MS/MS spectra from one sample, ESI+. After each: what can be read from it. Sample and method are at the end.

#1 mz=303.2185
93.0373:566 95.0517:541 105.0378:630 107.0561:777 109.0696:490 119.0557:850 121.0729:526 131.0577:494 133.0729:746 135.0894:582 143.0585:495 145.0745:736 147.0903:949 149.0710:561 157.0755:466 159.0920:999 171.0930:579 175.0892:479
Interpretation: Small ions: 157.0755 C10H9N2+. Elutes at 0.1 min.

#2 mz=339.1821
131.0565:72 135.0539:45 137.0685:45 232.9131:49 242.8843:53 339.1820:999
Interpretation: Ion formula probably C19H23N4O2+. Elutes at 0.1 min.

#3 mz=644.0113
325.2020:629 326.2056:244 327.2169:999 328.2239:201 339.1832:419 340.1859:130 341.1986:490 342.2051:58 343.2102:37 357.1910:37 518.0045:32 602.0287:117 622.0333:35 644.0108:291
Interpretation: Reads as inorganic or metal-containing ion. This scan alone may not settle the call. Estimated probability 0.77. Elutes at 0.1 min.

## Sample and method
Source: Sarcophyton glaucum
Acquired on: maXis
Preparation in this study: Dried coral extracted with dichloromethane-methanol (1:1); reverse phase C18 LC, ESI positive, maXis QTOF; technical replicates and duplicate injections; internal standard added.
Setting: Short Drop-Off
Strain: S. glaucum clade F
Method: C18 reverse phase, ESI positive, maXis
Extract: dichloromethane-methanol (1:1)
Material: soft coral crude extract
Latitude and longitude as deposited: 7.27 N, 134.53 E
Dataset: Sarcophyton coral samples from Palau
Repository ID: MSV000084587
